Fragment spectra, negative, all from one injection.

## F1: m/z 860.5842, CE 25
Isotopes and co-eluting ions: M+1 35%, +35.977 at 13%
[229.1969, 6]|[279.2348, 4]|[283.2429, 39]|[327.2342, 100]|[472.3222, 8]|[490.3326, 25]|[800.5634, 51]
Precursor loses C2H4O2 to 800.5634. Tentatively the lipid PC O-40:8 (C48H82NO7P, [M+HCOO]-). Elutes at 9.8 min.

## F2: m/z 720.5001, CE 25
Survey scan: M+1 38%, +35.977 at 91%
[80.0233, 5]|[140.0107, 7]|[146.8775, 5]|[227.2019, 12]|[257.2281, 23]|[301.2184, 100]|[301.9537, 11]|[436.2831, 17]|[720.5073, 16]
Tentatively the lipid PE O-36:6 (C41H72NO7P, [M-H]-). Elutes at 9.8 min.

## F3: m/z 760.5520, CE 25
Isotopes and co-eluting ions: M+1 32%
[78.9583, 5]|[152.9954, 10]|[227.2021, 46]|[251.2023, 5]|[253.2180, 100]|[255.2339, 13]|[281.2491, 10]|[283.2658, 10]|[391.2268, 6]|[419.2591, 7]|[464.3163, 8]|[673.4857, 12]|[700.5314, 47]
Precursor loses C2H4O2 to 700.5314. Peaks explained: 700.5314 C39H75NO7P-, 281.2491 C18H33O2-, 255.2339 C16H31O2-, 253.2180 C16H29O2-, 227.2021 C14H27O2-, 152.9954 C3H6O5P-. C41H79NO9P-; most likely C40H78NO7P as [M+HCOO]-. No structure assigned. Class: Glycerophospholipids. Elutes at 9.9 min.

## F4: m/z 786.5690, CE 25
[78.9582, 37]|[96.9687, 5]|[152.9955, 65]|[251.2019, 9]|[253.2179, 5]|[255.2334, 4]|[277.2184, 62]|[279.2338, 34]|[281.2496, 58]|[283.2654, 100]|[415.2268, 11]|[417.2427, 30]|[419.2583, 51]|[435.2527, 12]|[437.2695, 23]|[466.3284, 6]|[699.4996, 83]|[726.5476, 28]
Best ion formula, uncertain: C43H81NO9P-. The spectrum may be mixed. Elutes at 9.9 min.

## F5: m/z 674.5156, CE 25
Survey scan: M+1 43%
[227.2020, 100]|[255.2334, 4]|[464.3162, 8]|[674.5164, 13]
C37H73NO7P-; most likely C37H74NO7P as [M-H]-. No structure assigned. Elutes at 9.9 min.

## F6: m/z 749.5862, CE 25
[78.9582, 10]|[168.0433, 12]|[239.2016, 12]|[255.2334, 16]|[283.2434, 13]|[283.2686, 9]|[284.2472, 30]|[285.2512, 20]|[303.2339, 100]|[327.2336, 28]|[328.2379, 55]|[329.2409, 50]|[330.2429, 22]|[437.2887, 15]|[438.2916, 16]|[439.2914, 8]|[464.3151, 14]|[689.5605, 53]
C40H82N2O8P-; most likely C39H81N2O6P as [M+HCOO]-. No structure assigned. Class: Sphingolipids. A better scan would help confirm this. The spectrum may be mixed. Elutes at 9.9 min.

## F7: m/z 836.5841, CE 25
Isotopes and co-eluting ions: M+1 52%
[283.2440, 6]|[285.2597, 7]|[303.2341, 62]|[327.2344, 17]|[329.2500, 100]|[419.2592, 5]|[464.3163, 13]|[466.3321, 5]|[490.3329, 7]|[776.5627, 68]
Precursor loses C2H4O2 to 776.5627. Tentatively the lipid PC O-38:6 (C46H82NO7P, [M+HCOO]-). Elutes at 10.0 min.

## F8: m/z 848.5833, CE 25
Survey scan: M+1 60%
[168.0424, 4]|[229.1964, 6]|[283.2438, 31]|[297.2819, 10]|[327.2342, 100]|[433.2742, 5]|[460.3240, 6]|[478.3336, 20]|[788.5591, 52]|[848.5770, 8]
Fragments: 478.3336 C31H44NO3-, 460.3240 C31H42NO2-, 327.2342 C22H31O2-, 283.2438 C21H31-. C48H83NO9P-; most likely C47H82NO7P as [M+HCOO]-. No structure assigned. Class: Glycerophospholipids. Elutes at 10.0 min.

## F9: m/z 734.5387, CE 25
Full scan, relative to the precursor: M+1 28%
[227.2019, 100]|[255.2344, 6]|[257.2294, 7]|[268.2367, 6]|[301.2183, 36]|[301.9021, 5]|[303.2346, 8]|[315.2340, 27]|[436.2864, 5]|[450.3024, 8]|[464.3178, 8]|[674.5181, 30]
Precursor loses C2H4O2 to 674.5181. Tentatively the lipid PC O-30:1 (C38H76NO7P, [M+HCOO]-). Elutes at 10.0 min.

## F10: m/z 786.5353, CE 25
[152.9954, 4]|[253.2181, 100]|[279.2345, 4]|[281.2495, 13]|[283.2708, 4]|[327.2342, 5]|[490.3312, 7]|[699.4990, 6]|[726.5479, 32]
Best ion formula, uncertain: C42H77NO10P-. The spectrum may be mixed. Elutes at 10.0 min.

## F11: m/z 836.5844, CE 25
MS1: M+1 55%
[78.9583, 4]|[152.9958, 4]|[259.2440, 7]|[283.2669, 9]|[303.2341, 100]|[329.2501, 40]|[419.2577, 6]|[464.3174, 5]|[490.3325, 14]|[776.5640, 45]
Precursor loses C2H4O2 to 776.5640. Assigned ions: 776.5640 C45H79NO7P-, 303.2341 C20H31O2-. Tentatively the lipid PC O-38:6 (C46H82NO7P, [M+HCOO]-). Elutes at 10.1 min.

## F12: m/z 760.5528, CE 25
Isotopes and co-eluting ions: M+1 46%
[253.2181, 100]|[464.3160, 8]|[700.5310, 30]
Precursor loses C2H4O2 to 700.5310. Tentatively the lipid PC O-32:2 (C40H78NO7P, [M+HCOO]-). Elutes at 10.1 min.

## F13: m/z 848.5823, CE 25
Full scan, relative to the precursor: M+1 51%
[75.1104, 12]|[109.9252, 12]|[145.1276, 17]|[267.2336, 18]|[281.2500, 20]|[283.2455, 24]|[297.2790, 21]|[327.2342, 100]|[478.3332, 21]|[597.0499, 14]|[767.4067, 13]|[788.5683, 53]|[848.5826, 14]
The ion is C48H83NO9P-. A better scan would help confirm this. Elutes at 10.1 min.

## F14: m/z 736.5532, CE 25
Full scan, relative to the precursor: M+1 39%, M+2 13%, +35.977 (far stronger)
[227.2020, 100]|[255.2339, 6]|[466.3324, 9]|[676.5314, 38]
Precursor loses C2H4O2 to 676.5314. Likely the lipid PC O-30:0 (C38H78NO7P, [M+HCOO]-). Elutes at 10.1 min.

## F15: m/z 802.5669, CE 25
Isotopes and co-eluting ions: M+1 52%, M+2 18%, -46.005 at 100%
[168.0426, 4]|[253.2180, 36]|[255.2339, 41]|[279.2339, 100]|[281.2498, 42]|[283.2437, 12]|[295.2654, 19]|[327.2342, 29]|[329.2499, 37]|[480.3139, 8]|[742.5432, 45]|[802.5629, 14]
Best ion formula, uncertain: C43H81NO10P-. Class: Glycerophospholipids. Elutes at 10.1 min.

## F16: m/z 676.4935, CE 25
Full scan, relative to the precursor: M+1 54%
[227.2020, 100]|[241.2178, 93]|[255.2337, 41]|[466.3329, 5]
C36H71NO8P-; most likely C36H72NO8P as [M-H]-. No structure assigned. Elutes at 10.2 min.
Structure candidates for C36H72NO8P [M-H]-, most likely first: CCCCCCCCCCCCCCC(=O)OC(COC(=O)CCCCCCCCCCCCC)COP(=O)(O)OCCN(C)C (0.13); CCCCCCCCCCCCCCC(=O)OCC(COP(=O)(O)OCCN(C)C)OC(=O)CCCCCCCCCCCCC (0.12); none of these (0.75)

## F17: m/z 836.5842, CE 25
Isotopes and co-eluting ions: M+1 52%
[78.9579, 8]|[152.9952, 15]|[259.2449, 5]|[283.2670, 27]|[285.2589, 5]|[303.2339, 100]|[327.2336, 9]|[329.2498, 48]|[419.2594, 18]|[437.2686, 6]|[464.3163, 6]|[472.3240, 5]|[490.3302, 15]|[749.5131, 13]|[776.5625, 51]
Precursor loses C2H4O2 to 776.5625. Tentatively the lipid PC O-38:6 (C46H82NO7P, [M+HCOO]-). Elutes at 10.2 min.

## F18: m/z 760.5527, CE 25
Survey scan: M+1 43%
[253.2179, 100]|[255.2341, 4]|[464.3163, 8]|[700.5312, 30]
Precursor loses C2H4O2 to 700.5312. C41H79NO9P-; most likely C40H78NO7P as [M+HCOO]-. No structure assigned. Elutes at 10.2 min.

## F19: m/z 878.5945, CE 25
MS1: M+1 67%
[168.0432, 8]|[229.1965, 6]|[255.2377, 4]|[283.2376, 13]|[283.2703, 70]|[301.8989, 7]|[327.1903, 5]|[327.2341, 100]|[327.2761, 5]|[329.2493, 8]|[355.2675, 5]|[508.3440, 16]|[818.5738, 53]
Precursor loses C2H4O2 to 818.5738. The ion is C49H85NO10P-. A better scan would help confirm this. Elutes at 10.2 min.

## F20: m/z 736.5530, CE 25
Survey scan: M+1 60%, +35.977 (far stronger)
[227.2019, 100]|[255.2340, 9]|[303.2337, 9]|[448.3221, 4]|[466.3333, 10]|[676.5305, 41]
Precursor loses C2H4O2 to 676.5305. Likely the lipid PC O-30:0 (C38H78NO7P, [M+HCOO]-). Elutes at 10.2 min.

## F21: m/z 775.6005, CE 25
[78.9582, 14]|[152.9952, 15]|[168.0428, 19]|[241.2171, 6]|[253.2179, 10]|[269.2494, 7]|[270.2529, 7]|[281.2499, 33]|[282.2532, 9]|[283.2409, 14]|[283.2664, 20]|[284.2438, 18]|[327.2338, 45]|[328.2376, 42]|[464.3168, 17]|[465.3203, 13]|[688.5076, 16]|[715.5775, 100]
Precursor loses C2H4O2 to 715.5775. Likely the lipid SM 36:1;O2 (C41H83N2O6P, [M+HCOO]-). A better scan would help confirm this. The spectrum may be mixed. Elutes at 10.2 min.

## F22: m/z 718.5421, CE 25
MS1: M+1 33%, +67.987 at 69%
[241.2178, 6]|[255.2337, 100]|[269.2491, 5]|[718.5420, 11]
Likely the lipid PE 34:0 (C39H78NO8P, [M-H]-). Elutes at 10.3 min.

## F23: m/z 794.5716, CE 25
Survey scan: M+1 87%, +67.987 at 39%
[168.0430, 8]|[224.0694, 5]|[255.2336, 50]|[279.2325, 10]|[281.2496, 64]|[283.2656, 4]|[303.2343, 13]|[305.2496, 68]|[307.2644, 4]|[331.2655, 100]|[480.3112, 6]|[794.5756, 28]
C45H81NO8P-; most likely C45H82NO8P as [M-H]-. No structure assigned. Class: Glycerophospholipids. Elutes at 10.3 min.
Structure candidates for C45H82NO8P [M-H]-, most likely first: PE-NMe2(20:3(5Z,8Z,11Z)/18:1(11Z)), CCCCCCC=CCCCCCCCCCC(=O)OC(COC(=O)CCCC=CCC=CCC=CCCCCCCCC)COP(=O)(O)OCCN(C)C (0.20); PE-NMe2(18:1(11Z)/20:3(8Z,11Z,14Z)), CCCCCC=CCC=CCC=CCCCCCCC(=O)OC(COC(=O)CCCCCCCCCC=CCCCCCC)COP(=O)(O)OCCN(C)C (0.16); none of these (0.64)

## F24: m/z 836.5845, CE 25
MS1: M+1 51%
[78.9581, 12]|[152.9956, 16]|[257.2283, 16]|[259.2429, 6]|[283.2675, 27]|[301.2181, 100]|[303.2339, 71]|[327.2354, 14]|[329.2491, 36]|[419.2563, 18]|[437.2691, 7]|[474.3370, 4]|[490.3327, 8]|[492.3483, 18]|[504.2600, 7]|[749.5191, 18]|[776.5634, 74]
Precursor loses C2H4O2 to 776.5634. Tentatively the lipid PC O-38:6 (C46H82NO7P, [M+HCOO]-). Elutes at 10.3 min.

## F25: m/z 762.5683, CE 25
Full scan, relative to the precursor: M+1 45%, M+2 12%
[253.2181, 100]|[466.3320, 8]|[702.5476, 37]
Precursor loses C2H4O2 to 702.5476. Main product ions: 702.5476 C39H77NO7P-, 253.2181 C16H29O2-. Tentatively the lipid PC O-32:1 (C40H80NO7P, [M+HCOO]-). Elutes at 10.3 min.

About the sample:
Organism: Homo sapiens
Instrument: ABI Sciex 6600 TripleTOF
Material: Cultured cells
Strain: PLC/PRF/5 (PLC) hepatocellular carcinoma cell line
Genotype: circLARP2 knockout
Sample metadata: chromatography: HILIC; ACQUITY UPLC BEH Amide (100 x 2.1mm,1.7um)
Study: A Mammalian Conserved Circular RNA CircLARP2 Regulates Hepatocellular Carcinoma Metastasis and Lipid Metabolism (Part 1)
